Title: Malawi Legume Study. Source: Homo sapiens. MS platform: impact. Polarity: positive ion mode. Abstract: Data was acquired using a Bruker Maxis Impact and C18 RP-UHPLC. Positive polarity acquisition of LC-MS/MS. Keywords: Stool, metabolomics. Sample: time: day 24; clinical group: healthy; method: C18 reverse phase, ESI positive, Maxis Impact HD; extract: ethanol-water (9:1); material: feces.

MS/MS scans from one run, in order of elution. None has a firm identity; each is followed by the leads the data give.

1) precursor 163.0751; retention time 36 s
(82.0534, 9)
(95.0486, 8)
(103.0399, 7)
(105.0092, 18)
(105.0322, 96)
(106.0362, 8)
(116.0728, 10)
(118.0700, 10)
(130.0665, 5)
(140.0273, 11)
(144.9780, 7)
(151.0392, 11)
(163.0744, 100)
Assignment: Likely formula C10H10O2 ([M+H]+, ion C10H11O2+).

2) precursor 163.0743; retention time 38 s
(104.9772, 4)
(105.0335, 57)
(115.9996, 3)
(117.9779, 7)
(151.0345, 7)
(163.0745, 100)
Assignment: Tentative composition C10H11O2+. Estimated probability 0.54.
Peak assignments: 163.0745: C10H11O2+ (precursor); 105.0335: C7H5O+ loss of C3H6O
Structure candidates for C10H10O2 [M+H]+, most likely first: Allyl benzoate, C=CCOC(=O)c1ccccc1 28%; other 72%

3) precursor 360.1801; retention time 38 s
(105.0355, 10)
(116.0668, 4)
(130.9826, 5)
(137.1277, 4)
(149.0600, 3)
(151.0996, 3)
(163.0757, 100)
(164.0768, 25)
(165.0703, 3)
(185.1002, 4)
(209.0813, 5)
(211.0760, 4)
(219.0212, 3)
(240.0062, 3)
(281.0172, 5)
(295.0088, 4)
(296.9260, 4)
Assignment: Ion formula C20H26NO5+; adduct and structure open. This scan alone may not settle the call. Estimated probability 0.93.
Peak assignments: 209.0813: C11H13O4+; 163.0757: C10H11O2+

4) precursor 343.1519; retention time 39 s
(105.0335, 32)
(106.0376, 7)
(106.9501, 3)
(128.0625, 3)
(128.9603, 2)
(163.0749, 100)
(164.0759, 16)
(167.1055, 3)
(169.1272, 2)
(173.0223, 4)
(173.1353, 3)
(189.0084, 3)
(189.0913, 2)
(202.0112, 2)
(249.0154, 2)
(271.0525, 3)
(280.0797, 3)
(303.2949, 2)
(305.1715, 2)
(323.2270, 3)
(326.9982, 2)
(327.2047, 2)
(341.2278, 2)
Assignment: Tentatively Di(propylene glycol) dibenzoate, CC(COCC(C)OC(=O)c1ccccc1)OC(=O)c1ccccc1 or a related isomer (C20H22O5, [M+H]+). This scan alone may not settle the call. Estimated probability 0.65.
Peak assignments: 163.0749: C10H11O2+; 105.0335: C7H5O+
Structure candidates for C20H22O5 [M+H]+, most likely first: Di(propylene glycol) dibenzoate, CC(COCC(C)OC(=O)c1ccccc1)OC(=O)c1ccccc1 42%; 2-(2-benzoyloxypropoxy)propyl benzoate, CC(COC(=O)c1ccccc1)OCC(C)OC(=O)c1ccccc1 7%; 3-(3-benzoyloxypropoxy)propyl benzoate, O=C(OCCCOCCCOC(=O)c1ccccc1)c1ccccc1 5%; other 46%

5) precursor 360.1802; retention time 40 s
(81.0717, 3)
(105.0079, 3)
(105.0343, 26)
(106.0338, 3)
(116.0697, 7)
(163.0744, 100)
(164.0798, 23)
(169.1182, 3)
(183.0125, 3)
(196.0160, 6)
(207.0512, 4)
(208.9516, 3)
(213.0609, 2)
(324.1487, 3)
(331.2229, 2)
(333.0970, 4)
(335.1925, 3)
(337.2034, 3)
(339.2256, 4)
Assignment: [M+NH4]+ of C20H22O5; probably Di(propylene glycol) dibenzoate, CC(COCC(C)OC(=O)c1ccccc1)OC(=O)c1ccccc1 or a near isomer. Likely class: Benzene and substituted derivatives. This scan alone may not settle the call. Estimated probability 0.79.
Peak assignments: 163.0744: C10H11O2+; 105.0343: C7H5O+
Structure candidates for C20H22O5 [M+NH4]+, most likely first: Di(propylene glycol) dibenzoate, CC(COCC(C)OC(=O)c1ccccc1)OC(=O)c1ccccc1 46%; 2-(2-benzoyloxypropoxy)propyl benzoate, CC(COC(=O)c1ccccc1)OCC(C)OC(=O)c1ccccc1 19%; 2-(1-benzoyloxypropan-2-yloxy)propyl benzoate, CC(COC(=O)c1ccccc1)OC(C)COC(=O)c1ccccc1 9%; 3-(3-benzoyloxypropoxy)propyl benzoate, O=C(OCCCOCCCOC(=O)c1ccccc1)c1ccccc1 8%; other 18%

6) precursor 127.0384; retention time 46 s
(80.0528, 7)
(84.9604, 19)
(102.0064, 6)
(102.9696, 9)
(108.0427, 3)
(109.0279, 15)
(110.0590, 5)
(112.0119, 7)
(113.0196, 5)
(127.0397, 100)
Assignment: Tentative composition C6H7O3+. This scan alone may not settle the call.

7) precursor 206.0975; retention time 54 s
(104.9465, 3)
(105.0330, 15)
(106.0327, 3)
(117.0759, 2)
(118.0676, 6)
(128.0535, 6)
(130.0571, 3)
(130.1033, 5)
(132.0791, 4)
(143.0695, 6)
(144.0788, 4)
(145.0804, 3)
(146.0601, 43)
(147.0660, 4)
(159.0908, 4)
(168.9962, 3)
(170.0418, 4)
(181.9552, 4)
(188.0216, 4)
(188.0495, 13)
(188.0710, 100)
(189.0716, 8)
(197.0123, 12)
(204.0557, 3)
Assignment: Tentative composition C15H12N+. Possibly formed in the source. Much of the strong signal is not assigned to this ion.

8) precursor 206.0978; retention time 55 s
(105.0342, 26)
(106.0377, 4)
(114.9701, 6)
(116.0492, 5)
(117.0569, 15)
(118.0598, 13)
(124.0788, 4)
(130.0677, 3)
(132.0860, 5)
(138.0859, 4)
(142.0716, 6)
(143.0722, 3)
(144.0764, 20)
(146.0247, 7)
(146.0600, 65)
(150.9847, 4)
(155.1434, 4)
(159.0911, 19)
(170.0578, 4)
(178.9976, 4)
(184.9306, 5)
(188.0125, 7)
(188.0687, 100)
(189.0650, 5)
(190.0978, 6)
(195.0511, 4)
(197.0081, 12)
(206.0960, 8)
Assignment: Tentative composition C15H12N+. Possibly formed in the source. Much of the strong signal is not assigned to this ion.

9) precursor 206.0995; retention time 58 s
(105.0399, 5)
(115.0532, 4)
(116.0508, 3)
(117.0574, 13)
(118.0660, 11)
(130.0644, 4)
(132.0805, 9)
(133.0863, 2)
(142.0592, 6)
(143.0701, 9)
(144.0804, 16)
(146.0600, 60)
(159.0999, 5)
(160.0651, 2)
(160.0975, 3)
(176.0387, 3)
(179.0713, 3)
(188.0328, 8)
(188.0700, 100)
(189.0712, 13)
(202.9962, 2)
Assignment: By mass alone: 144.0804 C10H10N+, 132.0805 C9H10N+, 118.0660 C8H8N+.

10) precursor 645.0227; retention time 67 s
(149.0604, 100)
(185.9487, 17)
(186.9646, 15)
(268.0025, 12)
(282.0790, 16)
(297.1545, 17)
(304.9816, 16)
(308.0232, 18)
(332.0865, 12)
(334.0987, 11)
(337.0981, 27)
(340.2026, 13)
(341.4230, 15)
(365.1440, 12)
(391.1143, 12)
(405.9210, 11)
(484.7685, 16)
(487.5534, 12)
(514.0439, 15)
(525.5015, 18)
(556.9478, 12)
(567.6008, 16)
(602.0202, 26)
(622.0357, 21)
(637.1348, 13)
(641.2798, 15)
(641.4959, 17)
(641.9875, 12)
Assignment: Precursor loses HNCO to 602.0202.

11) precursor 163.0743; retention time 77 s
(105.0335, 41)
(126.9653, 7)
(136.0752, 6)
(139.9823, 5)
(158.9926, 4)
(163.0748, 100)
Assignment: Tentative composition C10H11O2+. Estimated probability 0.54.
Peak assignments: 163.0748: C10H11O2+ (precursor); 105.0335: C7H5O+ loss of C3H6O
Structure candidates for C10H10O2 [M+H]+, most likely first: Allyl benzoate, C=CCOC(=O)c1ccccc1 28%; other 72%

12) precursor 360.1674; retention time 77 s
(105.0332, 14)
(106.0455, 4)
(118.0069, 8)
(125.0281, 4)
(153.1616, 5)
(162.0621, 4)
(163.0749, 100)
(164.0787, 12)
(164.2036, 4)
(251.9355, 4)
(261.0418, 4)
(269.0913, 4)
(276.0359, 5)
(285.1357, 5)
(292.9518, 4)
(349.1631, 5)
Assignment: No confident match or formula.

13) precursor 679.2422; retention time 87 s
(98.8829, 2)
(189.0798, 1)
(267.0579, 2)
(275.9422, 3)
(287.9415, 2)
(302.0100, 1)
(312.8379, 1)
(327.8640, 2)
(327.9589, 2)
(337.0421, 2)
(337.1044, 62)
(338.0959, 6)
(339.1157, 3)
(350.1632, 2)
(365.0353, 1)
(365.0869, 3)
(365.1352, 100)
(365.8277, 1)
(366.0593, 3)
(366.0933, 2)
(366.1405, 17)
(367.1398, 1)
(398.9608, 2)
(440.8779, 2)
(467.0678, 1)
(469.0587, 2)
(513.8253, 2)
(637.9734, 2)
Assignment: Tentative composition C35H35N8O5S+. This scan alone may not settle the call. Estimated probability 0.56.
Structure candidates for C35H34N8O5S [M+H]+, most likely first: [C-]#[N+]C(=Cc1cc2c(s1)-c1ccc(N(C)CCOC(=O)NCc3ccc(COc4nc(N)nc5nc[nH]c45)cc3)cc1C2(C)C)C(=O)OC 13%; COC(=O)C(C#N)=Cc1cc2c(s1)-c1ccc(N(C)CCOC(=O)NCc3ccc(COc4nc(N)nc5nc[nH]c45)cc3)cc1C2(C)C 8%; other 79%

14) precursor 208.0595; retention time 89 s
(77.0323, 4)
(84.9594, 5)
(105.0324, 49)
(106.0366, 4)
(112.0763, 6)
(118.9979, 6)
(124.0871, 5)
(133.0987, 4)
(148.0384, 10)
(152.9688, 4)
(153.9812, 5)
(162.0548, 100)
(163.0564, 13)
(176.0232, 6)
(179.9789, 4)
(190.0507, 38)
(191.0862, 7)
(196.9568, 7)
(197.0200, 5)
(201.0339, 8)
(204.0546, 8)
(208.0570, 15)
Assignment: Tentative composition C10H10NO4+. Estimated probability 0.61.
Peak assignments: 190.0507: C10H8NO3+ loss of H2O; 162.0548: C9H8NO2+ loss of CH2O2; 148.0384: C8H6NO2+ loss of C2H4O2; 105.0324: C7H5O+

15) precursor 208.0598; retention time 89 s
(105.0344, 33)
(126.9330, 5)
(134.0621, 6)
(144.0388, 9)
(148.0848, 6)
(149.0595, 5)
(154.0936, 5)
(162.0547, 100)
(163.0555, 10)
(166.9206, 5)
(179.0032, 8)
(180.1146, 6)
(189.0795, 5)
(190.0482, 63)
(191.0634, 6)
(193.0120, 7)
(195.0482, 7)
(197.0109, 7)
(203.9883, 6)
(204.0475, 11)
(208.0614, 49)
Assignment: Likely formula C10H9NO4 ([M+H]+, ion C10H10NO4+). This scan alone may not settle the call. Estimated probability 0.87.
Peak assignments: 208.0614: C10H10NO4+ (precursor); 162.0547: C9H8NO2+ loss of CH2O2; 149.0595: C9H9O2+ loss of CHNO2; 105.0344: C7H5O+

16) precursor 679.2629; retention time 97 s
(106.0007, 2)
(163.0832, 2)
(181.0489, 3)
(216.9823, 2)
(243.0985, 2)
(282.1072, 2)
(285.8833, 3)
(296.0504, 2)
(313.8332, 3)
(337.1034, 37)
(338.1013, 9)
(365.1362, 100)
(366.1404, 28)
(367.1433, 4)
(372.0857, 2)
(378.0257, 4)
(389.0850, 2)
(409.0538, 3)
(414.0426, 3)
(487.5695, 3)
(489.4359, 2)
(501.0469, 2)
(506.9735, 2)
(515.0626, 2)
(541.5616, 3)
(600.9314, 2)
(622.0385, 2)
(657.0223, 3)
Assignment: Candidate ion formulas, none certain: C37H40N2NaO9+, score 0.10.

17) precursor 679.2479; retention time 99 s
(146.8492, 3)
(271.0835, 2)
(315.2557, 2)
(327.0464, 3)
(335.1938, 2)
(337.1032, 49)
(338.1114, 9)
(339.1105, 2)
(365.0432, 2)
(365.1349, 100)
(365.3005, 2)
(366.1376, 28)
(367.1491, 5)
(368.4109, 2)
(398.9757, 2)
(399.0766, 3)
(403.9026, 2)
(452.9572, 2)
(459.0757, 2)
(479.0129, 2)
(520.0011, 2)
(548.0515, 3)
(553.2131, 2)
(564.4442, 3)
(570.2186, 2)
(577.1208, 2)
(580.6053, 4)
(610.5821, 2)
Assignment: Tentative composition C35H35N8O5S+. This scan alone may not settle the call. Estimated probability 0.73.
Structure candidates for C35H34N8O5S [M+H]+, most likely first: [C-]#[N+]C(=Cc1cc2c(s1)-c1ccc(N(C)CCOC(=O)NCc3ccc(COc4nc(N)nc5nc[nH]c45)cc3)cc1C2(C)C)C(=O)OC 15%; COC(=O)C(C#N)=Cc1cc2c(s1)-c1ccc(N(C)CCOC(=O)NCc3ccc(COc4nc(N)nc5nc[nH]c45)cc3)cc1C2(C)C 9%; other 76%

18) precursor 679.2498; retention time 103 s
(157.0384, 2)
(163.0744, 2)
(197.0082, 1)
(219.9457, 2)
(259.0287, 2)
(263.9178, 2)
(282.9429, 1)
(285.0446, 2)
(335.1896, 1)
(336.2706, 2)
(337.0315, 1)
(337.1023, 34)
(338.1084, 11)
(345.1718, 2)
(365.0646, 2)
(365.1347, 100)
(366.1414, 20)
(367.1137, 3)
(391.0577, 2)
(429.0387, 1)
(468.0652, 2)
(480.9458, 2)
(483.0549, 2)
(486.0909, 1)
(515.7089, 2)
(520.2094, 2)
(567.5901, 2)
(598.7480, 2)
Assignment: Tentative composition C35H35N8O5S+. This scan alone may not settle the call. Estimated probability 0.63.
Structure candidates for C35H34N8O5S [M+H]+, most likely first: [C-]#[N+]C(=Cc1cc2c(s1)-c1ccc(N(C)CCOC(=O)NCc3ccc(COc4nc(N)nc5nc[nH]c45)cc3)cc1C2(C)C)C(=O)OC 13%; COC(=O)C(C#N)=Cc1cc2c(s1)-c1ccc(N(C)CCOC(=O)NCc3ccc(COc4nc(N)nc5nc[nH]c45)cc3)cc1C2(C)C 8%; other 79%

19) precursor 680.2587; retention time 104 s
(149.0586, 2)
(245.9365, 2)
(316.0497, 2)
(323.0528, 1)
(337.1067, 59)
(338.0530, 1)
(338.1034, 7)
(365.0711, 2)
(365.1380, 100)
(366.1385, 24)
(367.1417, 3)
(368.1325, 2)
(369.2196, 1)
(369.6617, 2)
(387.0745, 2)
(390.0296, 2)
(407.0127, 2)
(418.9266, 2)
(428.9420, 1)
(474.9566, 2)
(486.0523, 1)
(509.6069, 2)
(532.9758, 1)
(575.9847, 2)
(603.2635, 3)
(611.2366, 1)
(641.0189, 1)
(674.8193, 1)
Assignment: Candidate ion formulas, none certain: C32H42NO15+, score 0.15.
